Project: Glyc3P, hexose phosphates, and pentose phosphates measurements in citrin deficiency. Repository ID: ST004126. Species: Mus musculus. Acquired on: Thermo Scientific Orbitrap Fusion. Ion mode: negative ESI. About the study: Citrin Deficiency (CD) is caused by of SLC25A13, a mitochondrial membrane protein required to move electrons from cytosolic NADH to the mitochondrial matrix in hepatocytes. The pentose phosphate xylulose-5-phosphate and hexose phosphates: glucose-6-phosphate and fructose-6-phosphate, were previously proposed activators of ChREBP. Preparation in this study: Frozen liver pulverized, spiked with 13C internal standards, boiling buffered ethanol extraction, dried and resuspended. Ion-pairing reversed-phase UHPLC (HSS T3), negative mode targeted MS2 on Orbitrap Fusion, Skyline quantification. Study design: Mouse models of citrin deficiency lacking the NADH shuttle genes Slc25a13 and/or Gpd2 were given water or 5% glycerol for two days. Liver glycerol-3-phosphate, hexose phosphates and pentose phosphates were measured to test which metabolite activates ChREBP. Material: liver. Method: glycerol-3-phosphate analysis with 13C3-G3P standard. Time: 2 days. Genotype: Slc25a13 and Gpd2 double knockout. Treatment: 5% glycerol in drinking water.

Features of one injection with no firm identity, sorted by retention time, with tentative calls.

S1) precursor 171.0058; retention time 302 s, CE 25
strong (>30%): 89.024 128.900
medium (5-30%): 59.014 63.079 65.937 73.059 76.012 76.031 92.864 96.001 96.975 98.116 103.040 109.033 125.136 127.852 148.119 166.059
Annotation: No confident match or formula.

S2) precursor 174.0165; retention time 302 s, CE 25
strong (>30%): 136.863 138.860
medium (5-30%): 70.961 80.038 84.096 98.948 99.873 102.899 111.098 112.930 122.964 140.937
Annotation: Reads as inorganic or metal-containing ion. Estimated probability 0.65.

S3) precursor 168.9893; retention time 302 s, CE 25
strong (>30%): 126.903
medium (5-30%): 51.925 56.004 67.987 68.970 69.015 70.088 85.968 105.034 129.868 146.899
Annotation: Reads as inorganic or metal-containing ion. Estimated probability 0.65.

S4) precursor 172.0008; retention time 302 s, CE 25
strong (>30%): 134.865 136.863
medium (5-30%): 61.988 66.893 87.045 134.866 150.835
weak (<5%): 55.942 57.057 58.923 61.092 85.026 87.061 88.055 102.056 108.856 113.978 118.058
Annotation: Reads as inorganic or metal-containing ion. Estimated probability 0.80.

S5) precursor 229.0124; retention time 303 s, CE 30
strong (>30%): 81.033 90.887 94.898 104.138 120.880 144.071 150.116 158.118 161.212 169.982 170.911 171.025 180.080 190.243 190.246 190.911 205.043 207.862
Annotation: Ion formula probably C5H10O8P-. A better scan would help confirm this. Some main peaks are unassigned, so the spectrum may be mixed.

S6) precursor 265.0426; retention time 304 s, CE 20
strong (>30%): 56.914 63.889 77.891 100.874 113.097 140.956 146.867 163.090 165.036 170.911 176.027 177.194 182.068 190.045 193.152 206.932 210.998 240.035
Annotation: Reads as inorganic or metal-containing ion. A better scan would help confirm this. Estimated probability 0.78.

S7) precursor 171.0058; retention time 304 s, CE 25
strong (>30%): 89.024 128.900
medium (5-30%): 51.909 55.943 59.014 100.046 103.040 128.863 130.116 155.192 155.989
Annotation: Unknown.

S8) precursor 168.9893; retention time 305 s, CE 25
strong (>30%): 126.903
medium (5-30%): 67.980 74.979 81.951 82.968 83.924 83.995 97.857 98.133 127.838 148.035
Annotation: Reads as inorganic or metal-containing ion. Estimated probability 0.65.
